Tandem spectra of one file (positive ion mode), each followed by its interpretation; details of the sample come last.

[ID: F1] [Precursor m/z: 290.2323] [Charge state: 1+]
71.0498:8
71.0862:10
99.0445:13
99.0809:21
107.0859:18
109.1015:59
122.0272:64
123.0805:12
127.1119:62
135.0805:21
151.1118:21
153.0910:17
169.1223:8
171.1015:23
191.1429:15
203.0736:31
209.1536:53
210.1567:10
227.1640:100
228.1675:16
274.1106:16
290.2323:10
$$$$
Likely formula C15H28O4 ([M+NH4]+, ion C15H32NO4+). Confidence 0.83. Observed at 2.8 min.
Fragment ions: 290.2323 C15H32NO4+ precursor; 227.1640 C13H23O3+ (C2H9NO lost); 209.1536 C13H21O2+ (C2H11NO2 lost); 191.1429 C13H19O+ (C2H13NO3 lost); 153.0910 C9H13O2+; 151.1118 C10H15O+; 135.0805 C9H11O+; 127.1119 C8H15O+; 123.0805 C8H11O+; 109.1015 C8H13+; 107.0859 C8H11+; 99.0809 C6H11O+; 99.0445 C5H7O2+; 71.0862 C5H11+; 71.0498 C4H7O+

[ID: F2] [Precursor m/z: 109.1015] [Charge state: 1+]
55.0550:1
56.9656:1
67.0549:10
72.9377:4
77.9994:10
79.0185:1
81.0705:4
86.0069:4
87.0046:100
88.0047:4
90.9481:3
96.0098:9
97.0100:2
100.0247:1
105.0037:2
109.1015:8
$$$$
Composition C8H13+; not identified further. A better scan would help confirm this. Much of the strong signal is not assigned to this ion. Observed at 2.8 min.

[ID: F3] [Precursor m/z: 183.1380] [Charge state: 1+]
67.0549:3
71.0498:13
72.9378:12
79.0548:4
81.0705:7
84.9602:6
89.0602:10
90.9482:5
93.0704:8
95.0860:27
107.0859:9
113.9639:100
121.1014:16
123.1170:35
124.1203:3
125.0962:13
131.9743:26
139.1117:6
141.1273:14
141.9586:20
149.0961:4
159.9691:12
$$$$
Likely formula C11H18O2 ([M+H]+, ion C11H19O2+). Much of the strong signal is not assigned to this ion. Observed at 2.9 min.

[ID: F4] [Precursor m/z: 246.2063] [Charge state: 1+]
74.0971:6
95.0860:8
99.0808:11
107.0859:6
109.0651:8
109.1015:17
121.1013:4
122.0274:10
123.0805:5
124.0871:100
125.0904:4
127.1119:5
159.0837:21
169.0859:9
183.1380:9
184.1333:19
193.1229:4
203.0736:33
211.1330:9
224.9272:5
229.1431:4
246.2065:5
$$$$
Ion formula probably C13H28NO3+. A better scan would help confirm this. Observed at 2.9 min.

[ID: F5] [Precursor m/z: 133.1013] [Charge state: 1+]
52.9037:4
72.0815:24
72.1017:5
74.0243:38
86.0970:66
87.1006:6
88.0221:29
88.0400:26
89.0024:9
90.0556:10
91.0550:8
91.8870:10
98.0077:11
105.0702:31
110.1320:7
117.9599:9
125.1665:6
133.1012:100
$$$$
Losses from the precursor: C2H4 to 105.0702, C3H6 to 91.0550. Fragments with one fitting formula: 105.0702 C8H9+, 91.0550 C7H7+. No formula scored well. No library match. Observed at 2.9 min.

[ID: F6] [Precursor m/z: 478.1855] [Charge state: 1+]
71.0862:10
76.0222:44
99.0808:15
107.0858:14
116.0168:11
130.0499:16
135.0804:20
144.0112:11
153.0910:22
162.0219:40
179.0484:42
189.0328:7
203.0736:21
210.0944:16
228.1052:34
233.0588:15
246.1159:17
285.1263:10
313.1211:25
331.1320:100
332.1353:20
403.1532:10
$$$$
Likely formula C19H31N3O9S ([M+H]+, ion C19H32N3O9S+). Likely class: Carboxylic acids and derivatives. Confidence 0.98. Observed at 2.9 min.
Fragment ions: 403.1532 C17H27N2O7S+ (C2H5NO2 lost); 246.1159 C11H20NO3S+; 228.1052 C11H18NO2S+; 210.0944 C11H16NOS+; 203.0736 C9H15O3S+; 189.0328 C6H9N2O3S+; 179.0484 C5H11N2O3S+; 162.0219 C5H8NO3S+; 153.0910 C9H13O2+; 144.0112 C5H6NO2S+; 135.0804 C9H11O+; 130.0499 C5H8NO3+; 116.0168 C4H6NOS+; 107.0858 C8H11+; 99.0808 C6H11O+; 76.0222 C2H6NS+; 71.0862 C5H11+
Candidates for C19H31N3O9S [M+H]+, with the chance of each: CCCCCC(=O)C(CC(=O)O)SCC(NC(=O)CCC(N)C(=O)O)C(=O)NCC(=O)O (in silico): 5%; NC(CCC(=O)NC(CSC1CC(=O)OC1CCCCCO)C(=O)NCC(=O)O)C(=O)O (in silico): 4%; CCCCCC(=O)CC(SCC(NC(=O)CCC(N)C(=O)O)C(=O)NCC(=O)O)C(=O)O (in silico): 3%; not listed: 88%

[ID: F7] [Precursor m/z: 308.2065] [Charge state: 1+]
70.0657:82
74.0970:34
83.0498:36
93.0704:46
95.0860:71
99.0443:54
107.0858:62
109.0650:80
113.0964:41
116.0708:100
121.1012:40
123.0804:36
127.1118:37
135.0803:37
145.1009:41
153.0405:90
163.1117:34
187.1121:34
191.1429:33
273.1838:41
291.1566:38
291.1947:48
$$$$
Ion formula probably C14H30NO6+. Confidence 0.55. Observed at 3.0 min.
Fragment ions: 191.1429 C13H19O+; 163.1117 C11H15O+; 153.0405 C4H9O6+; 145.1009 C11H13+; 135.0803 C9H11O+; 127.1118 C8H15O+; 123.0804 C8H11O+; 121.1012 C9H13+; 116.0708 C5H10NO2+; 113.0964 C7H13O+; 109.0650 C7H9O+; 107.0858 C8H11+; 99.0443 C5H7O2+; 95.0860 C7H11+; 93.0704 C7H9+; 83.0498 C5H7O+; 74.0970 C4H12N+; 70.0657 C4H8N+

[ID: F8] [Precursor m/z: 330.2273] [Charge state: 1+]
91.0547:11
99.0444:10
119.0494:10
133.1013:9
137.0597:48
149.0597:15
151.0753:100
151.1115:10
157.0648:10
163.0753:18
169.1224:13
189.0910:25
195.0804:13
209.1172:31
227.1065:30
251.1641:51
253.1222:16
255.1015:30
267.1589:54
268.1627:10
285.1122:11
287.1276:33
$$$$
Likely formula C17H28O5 ([M+NH4]+, ion C17H32NO5+). Confidence 0.72. Observed at 3.0 min.
Fragment ions: 267.1589 C15H23O4+ (C2H9NO lost); 251.1641 C15H23O3+ (C2H9NO2 lost); 169.1224 C10H17O2+; 163.0753 C10H11O2+; 157.0648 C11H9O+; 151.1115 C10H15O+; 151.0753 C9H11O2+; 149.0597 C9H9O2+; 137.0597 C8H9O2+; 133.1013 C10H13+; 119.0494 C8H7O+; 99.0444 C5H7O2+; 91.0547 C7H7+
Candidates for C17H28O5 [M+NH4]+, with the chance of each: Arteether, CCOC1OC2OC3(C)CCC4C(C)CCC(C1C)C24OO3: 12%; not listed: 88%

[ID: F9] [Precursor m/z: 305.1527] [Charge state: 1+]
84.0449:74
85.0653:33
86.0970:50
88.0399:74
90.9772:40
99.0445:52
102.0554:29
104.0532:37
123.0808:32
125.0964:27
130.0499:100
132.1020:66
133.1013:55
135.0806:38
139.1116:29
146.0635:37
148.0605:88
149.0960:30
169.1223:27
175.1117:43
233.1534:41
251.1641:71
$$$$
Likely formula C13H24N2O4S ([M+H]+, ion C13H25N2O4S+). Likely class: Carboxylic acids and derivatives. A better scan would help confirm this. Confidence 0.91. Observed at 3.0 min.
Fragment ions: 175.1117 C12H15O+; 169.1223 C10H17O2+; 149.0960 C10H13O+; 148.0605 C5H10NO4+; 146.0635 C6H12NOS+; 139.1116 C9H15O+; 135.0806 C9H11O+; 133.1013 C10H13+; 132.1020 C6H14NO2+; 130.0499 C5H8NO3+; 125.0964 C8H13O+; 123.0808 C8H11O+; 104.0532 C4H10NS+; 102.0554 C4H8NO2+; 99.0445 C5H7O2+; 88.0399 C3H6NO2+; 86.0970 C5H12N+; 85.0653 C5H9O+; 84.0449 C4H6NO+
Candidates for C13H24N2O4S [M+H]+, with the chance of each: N-acetyl-methionyl-leucine, CSCCC(NC(C)=O)C(=O)NC(CC(C)C)C(=O)O: 31%; N-acetyl-methionyl-isoleucine, CCC(C)C(NC(=O)C(CCSC)NC(C)=O)C(=O)O: 8%; not listed: 61%

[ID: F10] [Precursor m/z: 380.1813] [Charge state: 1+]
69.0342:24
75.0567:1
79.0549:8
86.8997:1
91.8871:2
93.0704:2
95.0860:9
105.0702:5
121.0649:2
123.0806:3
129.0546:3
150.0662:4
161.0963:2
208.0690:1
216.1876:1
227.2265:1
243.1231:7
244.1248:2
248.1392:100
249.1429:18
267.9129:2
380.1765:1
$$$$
Ion formula probably C18H26N3O6+. Confidence 0.50. Observed at 3.0 min.
Fragment ions: 248.1392 C13H18N3O2+; 243.1231 C12H19O5+; 150.0662 C7H8N3O+; 105.0702 C8H9+; 95.0860 C7H11+; 79.0549 C6H7+; 69.0342 C4H5O+
Candidates for C18H25N3O6 [M+H]+, with the chance of each: CCCCCC(=O)Cc1cnc2ccn(C3OC(CO)C(O)C3O)c(=O)n12: 35%; not listed: 65%

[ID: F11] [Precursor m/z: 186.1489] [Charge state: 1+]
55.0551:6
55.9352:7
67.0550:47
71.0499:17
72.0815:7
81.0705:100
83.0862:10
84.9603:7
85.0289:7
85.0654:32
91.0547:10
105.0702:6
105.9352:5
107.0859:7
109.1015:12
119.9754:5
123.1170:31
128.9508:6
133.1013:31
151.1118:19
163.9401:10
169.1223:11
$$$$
Likely formula C10H16O2 ([M+NH4]+, ion C10H20NO2+). Confidence 0.80. Observed at 3.0 min.
Fragment ions: 169.1223 C10H17O2+ (NH3 lost); 151.1118 C10H15O+ (H2O + NH3 lost); 133.1013 C10H13+ (2 H2O + NH3 lost); 123.1170 C9H15+ (CH5NO2 lost); 109.1015 C8H13+ (C2H7NO2 lost); 107.0859 C8H11+ (C2H9NO2 lost); 105.0702 C8H9+ (C2H11NO2 lost); 91.0547 C7H7+ (C3H13NO2 lost); 85.0654 C5H9O+; 85.0289 C4H5O2+; 83.0862 C6H11+; 81.0705 C6H9+; 71.0499 C4H7O+; 67.0550 C5H7+; 55.0551 C4H7+

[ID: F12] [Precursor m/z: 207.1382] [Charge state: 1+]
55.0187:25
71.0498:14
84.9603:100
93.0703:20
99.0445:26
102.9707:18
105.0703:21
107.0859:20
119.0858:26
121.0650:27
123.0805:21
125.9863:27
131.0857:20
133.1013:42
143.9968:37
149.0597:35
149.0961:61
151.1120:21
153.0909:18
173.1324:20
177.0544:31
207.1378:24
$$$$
Composition C13H19O2+; not identified further. Confidence 0.99. Observed at 3.0 min.
Fragment ions: 207.1378 C13H19O2+ precursor; 153.0909 C9H13O2+ (C4H6 lost); 151.1120 C10H15O+ (C3H4O lost); 149.0961 C10H13O+ (C3H6O lost); 149.0597 C9H9O2+ (C4H10 lost); 133.1013 C10H13+ (C3H6O2 lost); 131.0857 C10H11+ (C3H8O2 lost); 123.0805 C8H11O+ (C5H8O lost); 121.0650 C8H9O+ (C5H10O lost); 119.0858 C9H11+ (C4H8O2 lost); 107.0859 C8H11+; 105.0703 C8H9+; 99.0445 C5H7O2+; 93.0703 C7H9+; 71.0498 C4H7O+; 55.0187 C3H3O+

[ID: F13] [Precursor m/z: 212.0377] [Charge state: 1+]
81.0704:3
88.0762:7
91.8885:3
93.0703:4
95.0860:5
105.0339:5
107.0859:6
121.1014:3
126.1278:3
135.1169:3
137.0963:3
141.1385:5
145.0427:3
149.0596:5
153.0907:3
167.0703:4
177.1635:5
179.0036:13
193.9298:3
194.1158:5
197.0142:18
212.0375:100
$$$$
Ranked ion formulas (unconfirmed): C9H10NO3S+ 0.81. The first would be C9H9NO3S as [M+H]+. If C9H10NO3S+: fragments: 149.0596 C9H9O2+, 105.0339 C7H5O+, 93.0703 C7H9+, 81.0704 C6H9+. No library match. Observed at 3.0 min.

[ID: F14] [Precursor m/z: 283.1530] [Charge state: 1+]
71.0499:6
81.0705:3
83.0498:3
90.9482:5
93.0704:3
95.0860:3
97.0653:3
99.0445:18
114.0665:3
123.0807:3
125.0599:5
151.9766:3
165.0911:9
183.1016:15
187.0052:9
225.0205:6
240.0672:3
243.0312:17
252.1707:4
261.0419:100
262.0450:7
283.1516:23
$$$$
Ion formula probably C15H23O5+. A better scan would help confirm this. Much of the strong signal is not assigned to this ion. Observed at 3.0 min.

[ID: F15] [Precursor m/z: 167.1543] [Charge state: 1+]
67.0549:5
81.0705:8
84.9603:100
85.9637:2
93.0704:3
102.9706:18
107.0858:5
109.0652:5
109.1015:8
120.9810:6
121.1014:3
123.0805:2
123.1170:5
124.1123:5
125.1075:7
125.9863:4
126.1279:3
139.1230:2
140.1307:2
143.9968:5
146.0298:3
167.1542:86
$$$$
Ion formula probably C10H19N2+. The call may need more than this one scan. Much of the strong signal is not assigned to this ion. Observed at 3.0 min.

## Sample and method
Organism or sample type: Homo sapiens
Instrument: Q Exactive
Study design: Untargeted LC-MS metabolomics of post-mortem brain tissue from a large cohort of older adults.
Material: brain tissue
Data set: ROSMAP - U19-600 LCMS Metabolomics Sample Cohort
Tags: brain
Accession: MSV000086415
